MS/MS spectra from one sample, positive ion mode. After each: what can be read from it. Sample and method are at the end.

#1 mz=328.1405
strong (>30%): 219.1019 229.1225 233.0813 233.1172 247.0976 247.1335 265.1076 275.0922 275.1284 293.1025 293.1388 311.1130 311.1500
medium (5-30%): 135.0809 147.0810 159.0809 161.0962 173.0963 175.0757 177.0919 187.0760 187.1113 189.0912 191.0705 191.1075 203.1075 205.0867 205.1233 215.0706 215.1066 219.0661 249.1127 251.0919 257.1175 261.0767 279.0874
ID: Ion formula probably C15H22NO7+. It comes off at 3.3 min.
Peaks:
- 311.1130: C15H19O7+
- 293.1025: C15H17O6+
- 279.0874: C14H15O6+
- 275.0922: C15H15O5+
- 265.1076: C14H17O5+
- 261.0767: C14H13O5+
- 251.0919: C13H15O5+
- 249.1127: C14H17O4+
- 247.0976: C14H15O4+
- 233.1172: C14H17O3+
- 233.0813: C13H13O4+
- 219.1019: C13H15O3+
- 219.0661: C12H11O4+
- 215.1066: C14H15O2+
- 215.0706: C13H11O3+
- 205.1233: C13H17O2+
- 205.0867: C12H13O3+
- 203.1075: C13H15O2+
- 191.1075: C12H15O2+
- 191.0705: C11H11O3+
- 189.0912: C12H13O2+
- 187.0760: C12H11O2+
- 177.0919: C11H13O2+
- 175.0757: C11H11O2+
- 173.0963: C12H13O+
- 161.0962: C11H13O+
- 159.0809: C11H11O+
- 147.0810: C10H11O+
- 135.0809: C9H11O+

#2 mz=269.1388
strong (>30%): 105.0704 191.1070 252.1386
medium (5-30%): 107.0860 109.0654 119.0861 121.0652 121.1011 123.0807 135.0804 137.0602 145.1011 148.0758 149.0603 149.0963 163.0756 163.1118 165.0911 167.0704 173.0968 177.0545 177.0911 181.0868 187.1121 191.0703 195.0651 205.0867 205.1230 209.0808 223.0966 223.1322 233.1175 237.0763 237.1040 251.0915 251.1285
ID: Ion formula probably C14H21O5+. It comes off at 3.3 min.
Peaks:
- 251.1285: C14H19O4+
- 233.1175: C14H17O3+
- 223.0966: C12H15O4+
- 209.0808: C11H13O4+
- 205.1230: C13H17O2+
- 205.0867: C12H13O3+
- 195.0651: C10H11O4+
- 191.1070: C12H15O2+
- 191.0703: C11H11O3+
- 187.1121: C13H15O+
- 181.0868: C10H13O3+
- 177.0911: C11H13O2+
- 173.0968: C12H13O+
- 167.0704: C9H11O3+
- 165.0911: C10H13O2+
- 163.1118: C11H15O+
- 163.0756: C10H11O2+
- 149.0963: C10H13O+
- 149.0603: C9H9O2+
- 145.1011: C11H13+
- 137.0602: C8H9O2+
- 135.0804: C9H11O+
- 123.0807: C8H11O+
- 121.1011: C9H13+
- 121.0652: C8H9O+
- 119.0861: C9H11+
- 109.0654: C7H9O+
- 107.0860: C8H11+
- 105.0704: C8H9+

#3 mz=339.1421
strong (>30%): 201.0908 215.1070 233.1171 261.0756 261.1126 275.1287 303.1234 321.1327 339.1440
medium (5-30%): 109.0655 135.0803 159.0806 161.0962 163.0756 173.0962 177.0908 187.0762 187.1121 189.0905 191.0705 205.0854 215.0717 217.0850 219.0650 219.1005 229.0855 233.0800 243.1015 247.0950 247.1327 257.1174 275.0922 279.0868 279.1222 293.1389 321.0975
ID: C17H23O7+; most likely C17H22O7 as [M+H]+. No structure assigned. It comes off at 3.3 min.
Peaks:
- 339.1440: C17H23O7+ precursor
- 321.1327: C17H21O6+
- 303.1234: C17H19O5+
- 293.1389: C16H21O5+
- 279.1222: C15H19O5+
- 279.0868: C14H15O6+
- 275.1287: C16H19O4+
- 275.0922: C15H15O5+
- 261.1126: C15H17O4+
- 261.0756: C14H13O5+
- 257.1174: C16H17O3+
- 247.1327: C15H19O3+
- 243.1015: C15H15O3+
- 233.1171: C14H17O3+
- 229.0855: C14H13O3+
- 219.0650: C12H11O4+
- 215.1070: C14H15O2+
- 201.0908: C13H13O2+
- 191.0705: C11H11O3+
- 187.1121: C13H15O+
- 187.0762: C12H11O2+
- 177.0908: C11H13O2+
- 173.0962: C12H13O+
- 163.0756: C10H11O2+
- 161.0962: C11H13O+
- 159.0806: C11H11O+
- 135.0803: C9H11O+
- 109.0655: C7H9O+

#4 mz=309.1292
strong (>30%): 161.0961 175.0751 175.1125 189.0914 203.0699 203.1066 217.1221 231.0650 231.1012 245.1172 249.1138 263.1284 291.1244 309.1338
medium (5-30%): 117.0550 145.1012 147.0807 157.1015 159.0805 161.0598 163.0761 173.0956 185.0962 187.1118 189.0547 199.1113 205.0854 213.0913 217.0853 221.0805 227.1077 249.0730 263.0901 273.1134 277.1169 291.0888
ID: Ion formula probably C14H22NaO6+. Another ion of the same compound would help confirm this. It comes off at 3.3 min.
Peaks:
- 309.1338: C14H22NaO6+ precursor
- 263.0901: C12H16NaO5+
- 249.1138: C14H17O4+
- 249.0730: C11H14NaO5+
- 245.1172: C13H18NaO3+
- 217.0853: C11H14NaO3+
- 213.0913: C14H13O2+
- 205.0854: C10H14NaO3+
- 203.1066: C13H15O2+
- 199.1113: C12H16NaO+
- 189.0914: C12H13O2+
- 189.0547: C11H9O3+
- 187.1118: C13H15O+
- 185.0962: C13H13O+
- 175.1125: C12H15O+
- 175.0751: C11H11O2+
- 163.0761: C10H11O2+
- 161.0961: C11H13O+
- 161.0598: C10H9O2+
- 159.0805: C11H11O+
- 157.1015: C12H13+
- 147.0807: C10H11O+
- 145.1012: C11H13+
- 117.0550: C5H9O3+

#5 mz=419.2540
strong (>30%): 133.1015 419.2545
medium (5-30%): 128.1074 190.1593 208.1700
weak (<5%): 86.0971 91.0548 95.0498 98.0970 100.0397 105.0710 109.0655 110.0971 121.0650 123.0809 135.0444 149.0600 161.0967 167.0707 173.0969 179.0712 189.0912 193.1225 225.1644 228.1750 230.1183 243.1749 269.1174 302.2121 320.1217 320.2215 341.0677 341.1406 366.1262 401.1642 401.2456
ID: Ranked ion formulas (unconfirmed): C23H35N2O5+ 0.67. If right, neutral C23H34N2O5, [M+H]+. Under C23H35N2O5+: main product ions: 401.2456 C23H33N2O4+, 302.2121 C19H28NO2+, 208.1700 C13H22NO+, 193.1225 C12H17O2+, 190.1593 C13H20N+, 133.1015 C10H13+, 128.1074 C7H14NO+, 100.0397 C4H6NO2+. It comes off at 3.4 min.

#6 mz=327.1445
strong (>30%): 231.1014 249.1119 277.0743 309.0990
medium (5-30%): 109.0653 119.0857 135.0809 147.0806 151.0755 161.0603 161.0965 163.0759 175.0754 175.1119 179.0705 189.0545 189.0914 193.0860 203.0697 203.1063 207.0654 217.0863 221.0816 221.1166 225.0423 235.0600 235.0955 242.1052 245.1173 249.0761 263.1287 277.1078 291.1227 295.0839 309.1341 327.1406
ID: C16H23O7+; most likely C16H22O7 as [M+H]+. No structure assigned. It comes off at 3.4 min.
Peaks:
- 309.1341: C16H21O6+
- 291.1227: C16H19O5+
- 277.1078: C15H17O5+
- 263.1287: C15H19O4+
- 249.1119: C14H17O4+
- 249.0761: C13H13O5+
- 245.1173: C15H17O3+
- 231.1014: C14H15O3+
- 221.0816: C12H13O4+
- 217.0863: C13H13O3+
- 207.0654: C11H11O4+
- 203.1063: C13H15O2+
- 193.0860: C11H13O3+
- 189.0914: C12H13O2+
- 179.0705: C10H11O3+
- 175.1119: C12H15O+
- 175.0754: C11H11O2+
- 163.0759: C10H11O2+
- 161.0965: C11H13O+
- 161.0603: C10H9O2+
- 151.0755: C9H11O2+
- 147.0806: C10H11O+
- 135.0809: C9H11O+
- 119.0857: C9H11+
- 109.0653: C7H9O+

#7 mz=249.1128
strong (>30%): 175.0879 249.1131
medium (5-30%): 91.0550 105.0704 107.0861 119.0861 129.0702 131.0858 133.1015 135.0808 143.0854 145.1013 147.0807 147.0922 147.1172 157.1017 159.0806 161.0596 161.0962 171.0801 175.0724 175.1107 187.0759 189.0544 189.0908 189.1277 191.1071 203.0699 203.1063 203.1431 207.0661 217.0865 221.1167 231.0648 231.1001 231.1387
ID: Ion formula probably C14H17O4+. It comes off at 3.4 min.
Peaks:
- 249.1131: C14H17O4+ precursor
- 217.0865: C13H13O3+
- 207.0661: C11H11O4+
- 191.1071: C12H15O2+
- 189.0908: C12H13O2+
- 189.0544: C11H9O3+
- 187.0759: C12H11O2+
- 161.0962: C11H13O+
- 161.0596: C10H9O2+
- 159.0806: C11H11O+
- 157.1017: C12H13+
- 147.1172: C11H15+
- 147.0807: C10H11O+
- 145.1013: C11H13+
- 143.0854: C11H11+
- 135.0808: C9H11O+
- 133.1015: C10H13+
- 131.0858: C10H11+
- 129.0702: C10H9+
- 119.0861: C9H11+
- 107.0861: C8H11+
- 105.0704: C8H9+
- 91.0550: C7H7+

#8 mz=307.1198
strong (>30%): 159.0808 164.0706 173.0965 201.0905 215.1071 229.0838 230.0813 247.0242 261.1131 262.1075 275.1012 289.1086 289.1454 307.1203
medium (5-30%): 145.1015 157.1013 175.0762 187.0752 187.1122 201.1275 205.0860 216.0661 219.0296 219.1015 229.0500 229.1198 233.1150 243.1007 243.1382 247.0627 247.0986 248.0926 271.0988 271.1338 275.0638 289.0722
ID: Ion formula probably C16H19O6+. A better scan would help confirm this. It comes off at 3.4 min.
Peaks:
- 307.1203: C16H19O6+ precursor
- 289.1086: C16H17O5+
- 271.0988: C16H15O4+
- 261.1131: C15H17O4+
- 247.0986: C14H15O4+
- 247.0627: C13H11O5+
- 229.0500: C13H9O4+
- 219.1015: C13H15O3+
- 219.0296: C11H7O5+
- 215.1071: C14H15O2+
- 205.0860: C12H13O3+
- 201.1275: C14H17O+
- 187.1122: C13H15O+
- 187.0752: C12H11O2+
- 175.0762: C11H11O2+
- 173.0965: C12H13O+
- 159.0808: C11H11O+
- 157.1013: C12H13+
- 145.1015: C11H13+

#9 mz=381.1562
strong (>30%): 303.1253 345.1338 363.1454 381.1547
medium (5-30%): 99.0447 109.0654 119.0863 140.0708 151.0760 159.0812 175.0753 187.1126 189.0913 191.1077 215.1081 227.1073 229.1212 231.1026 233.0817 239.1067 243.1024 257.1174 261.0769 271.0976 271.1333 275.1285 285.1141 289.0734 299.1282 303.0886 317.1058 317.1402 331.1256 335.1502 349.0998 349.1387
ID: C19H25O8+; most likely C19H24O8 as [M+H]+. No structure assigned. A better scan would help confirm this. It comes off at 3.4 min.
Peaks:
- 381.1547: C19H25O8+ precursor
- 363.1454: C19H23O7+
- 345.1338: C19H21O6+
- 335.1502: C18H23O6+
- 317.1402: C18H21O5+
- 303.1253: C17H19O5+
- 303.0886: C16H15O6+
- 299.1282: C18H19O4+
- 285.1141: C17H17O4+
- 275.1285: C16H19O4+
- 271.1333: C17H19O3+
- 271.0976: C16H15O4+
- 261.0769: C14H13O5+
- 257.1174: C16H17O3+
- 243.1024: C15H15O3+
- 239.1067: C16H15O2+
- 233.0817: C13H13O4+
- 231.1026: C14H15O3+
- 227.1073: C15H15O2+
- 215.1081: C14H15O2+
- 191.1077: C12H15O2+
- 189.0913: C12H13O2+
- 187.1126: C13H15O+
- 175.0753: C11H11O2+
- 159.0812: C11H11O+
- 151.0760: C9H11O2+
- 119.0863: C9H11+
- 109.0654: C7H9O+
- 99.0447: C5H7O2+

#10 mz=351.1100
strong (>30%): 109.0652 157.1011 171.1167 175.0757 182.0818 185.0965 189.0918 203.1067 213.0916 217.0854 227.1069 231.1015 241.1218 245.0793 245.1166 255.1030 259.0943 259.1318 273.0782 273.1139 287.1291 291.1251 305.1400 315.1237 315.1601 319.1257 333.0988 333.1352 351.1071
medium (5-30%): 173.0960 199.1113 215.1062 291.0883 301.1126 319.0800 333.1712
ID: Ion formula probably C17H19O8+. Possibly formed in the source. It comes off at 3.4 min.
Peaks:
- 351.1071: C17H19O8+ precursor
- 333.0988: C17H17O7+
- 291.0883: C15H15O6+
- 273.1139: C16H17O4+
- 273.0782: C15H13O5+
- 255.1030: C16H15O3+
- 231.1015: C14H15O3+
- 227.1069: C15H15O2+
- 213.0916: C14H13O2+
- 203.1067: C13H15O2+
- 189.0918: C12H13O2+
- 185.0965: C13H13O+
- 175.0757: C11H11O2+
- 173.0960: C12H13O+
- 171.1167: C13H15+
- 157.1011: C12H13+
- 109.0652: C7H9O+

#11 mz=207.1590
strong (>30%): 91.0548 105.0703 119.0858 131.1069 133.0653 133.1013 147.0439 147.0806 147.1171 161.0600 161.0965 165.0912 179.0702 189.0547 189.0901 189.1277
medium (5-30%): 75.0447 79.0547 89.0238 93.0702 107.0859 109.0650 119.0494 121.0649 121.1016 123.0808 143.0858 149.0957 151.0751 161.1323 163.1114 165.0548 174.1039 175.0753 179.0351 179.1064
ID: C10H23O4+; most likely C10H22O4 as [M+H]+. No structure assigned. It comes off at 3.5 min.

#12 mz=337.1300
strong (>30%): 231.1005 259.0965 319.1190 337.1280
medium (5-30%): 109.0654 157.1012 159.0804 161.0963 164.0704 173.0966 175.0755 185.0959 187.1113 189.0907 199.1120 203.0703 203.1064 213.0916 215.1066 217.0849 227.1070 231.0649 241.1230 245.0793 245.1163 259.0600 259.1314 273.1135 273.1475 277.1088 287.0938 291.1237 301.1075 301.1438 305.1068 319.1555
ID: Ion formula probably C17H21O7+. It comes off at 3.5 min.
Peaks:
- 337.1280: C17H21O7+ precursor
- 319.1190: C17H19O6+
- 301.1075: C17H17O5+
- 291.1237: C16H19O5+
- 287.0938: C16H15O5+
- 277.1088: C15H17O5+
- 273.1135: C16H17O4+
- 259.0965: C15H15O4+
- 259.0600: C14H11O5+
- 241.1230: C16H17O2+
- 231.0649: C13H11O4+
- 227.1070: C15H15O2+
- 215.1066: C14H15O2+
- 213.0916: C14H13O2+
- 203.1064: C13H15O2+
- 203.0703: C12H11O3+
- 199.1120: C14H15O+
- 189.0907: C12H13O2+
- 185.0959: C13H13O+
- 175.0755: C11H11O2+
- 173.0966: C12H13O+
- 161.0963: C11H13O+
- 159.0804: C11H11O+
- 157.1012: C12H13+
- 109.0654: C7H9O+

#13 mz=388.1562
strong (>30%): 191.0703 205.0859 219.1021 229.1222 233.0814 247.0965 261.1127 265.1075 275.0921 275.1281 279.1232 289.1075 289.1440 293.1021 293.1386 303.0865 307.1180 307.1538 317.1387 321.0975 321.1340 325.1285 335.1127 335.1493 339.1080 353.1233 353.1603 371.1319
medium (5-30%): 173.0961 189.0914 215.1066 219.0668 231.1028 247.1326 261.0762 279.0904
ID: Ranked ion formulas (unconfirmed): C21H26NO4S+ 0.09. Neutral losses: NH3 to 371.1319. It comes off at 3.5 min.

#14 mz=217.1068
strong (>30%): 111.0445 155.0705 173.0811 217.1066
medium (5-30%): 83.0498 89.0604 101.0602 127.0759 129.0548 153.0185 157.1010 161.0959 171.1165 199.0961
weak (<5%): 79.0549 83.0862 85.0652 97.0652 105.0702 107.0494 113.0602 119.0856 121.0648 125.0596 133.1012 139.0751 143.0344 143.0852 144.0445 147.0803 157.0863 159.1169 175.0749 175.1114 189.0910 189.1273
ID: [M+H]+ of C10H16O5; best candidate, uncertain: Lactone G (AA-DEG), O=C1CCCCC(=O)OCCOCCO1. It comes off at 3.5 min.
Peaks:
- 217.1066: C10H17O5+ precursor
- 173.0811: C8H13O4+
- 155.0705: C8H11O3+
- 129.0548: C6H9O3+
- 127.0759: C7H11O2+
- 125.0596: C7H9O2+
- 111.0445: C6H7O2+
- 107.0494: C7H7O+
- 101.0602: C5H9O2+
- 89.0604: C4H9O2+
- 85.0652: C5H9O+
- 83.0498: C5H7O+
Candidates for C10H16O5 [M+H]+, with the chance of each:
- Lactone G (AA-DEG), O=C1CCCCC(=O)OCCOCCO1 60%
- none of these 40%

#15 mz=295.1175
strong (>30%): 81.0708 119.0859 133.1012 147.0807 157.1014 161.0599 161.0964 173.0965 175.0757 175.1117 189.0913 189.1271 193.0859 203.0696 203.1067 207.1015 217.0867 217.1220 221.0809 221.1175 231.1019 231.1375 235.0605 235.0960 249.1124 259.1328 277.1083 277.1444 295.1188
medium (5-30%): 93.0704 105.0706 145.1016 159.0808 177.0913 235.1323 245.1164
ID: C15H19O6+; most likely C15H18O6 as [M+H]+. No structure assigned. It comes off at 3.5 min.
Peaks:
- 295.1188: C15H19O6+ precursor
- 277.1083: C15H17O5+
- 249.1124: C14H17O4+
- 235.0605: C12H11O5+
- 231.1019: C14H15O3+
- 221.1175: C13H17O3+
- 221.0809: C12H13O4+
- 217.1220: C14H17O2+
- 217.0867: C13H13O3+
- 207.1015: C12H15O3+
- 203.1067: C13H15O2+
- 193.0859: C11H13O3+
- 189.1271: C13H17O+
- 189.0913: C12H13O2+
- 177.0913: C11H13O2+
- 175.1117: C12H15O+
- 175.0757: C11H11O2+
- 173.0965: C12H13O+
- 161.0964: C11H13O+
- 161.0599: C10H9O2+
- 159.0808: C11H11O+
- 157.1014: C12H13+
- 147.0807: C10H11O+
- 145.1016: C11H13+
- 133.1012: C10H13+
- 119.0859: C9H11+
- 105.0706: C8H9+
- 93.0704: C7H9+
- 81.0708: C6H9+

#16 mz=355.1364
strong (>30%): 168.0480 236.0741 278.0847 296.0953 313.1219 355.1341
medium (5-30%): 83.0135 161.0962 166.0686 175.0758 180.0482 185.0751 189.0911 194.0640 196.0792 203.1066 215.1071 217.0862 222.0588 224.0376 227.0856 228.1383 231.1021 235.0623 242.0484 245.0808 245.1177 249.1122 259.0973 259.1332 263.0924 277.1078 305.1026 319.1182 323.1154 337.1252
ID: Ion formula probably C17H23O8+. A better scan would help confirm this. Much of the strong signal is not assigned to this ion. It comes off at 3.6 min.

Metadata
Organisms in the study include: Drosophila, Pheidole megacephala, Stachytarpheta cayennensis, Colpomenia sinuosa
Acquired on: Q Exactive
Preparation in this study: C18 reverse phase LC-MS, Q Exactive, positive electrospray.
Run details: extract: methanol (100%); latitude and longitude as deposited: 21.63 N, 158.04 W; material: seawater dissolved organic matter; method: C18 reverse phase, positive mode, Q Exactive
Title: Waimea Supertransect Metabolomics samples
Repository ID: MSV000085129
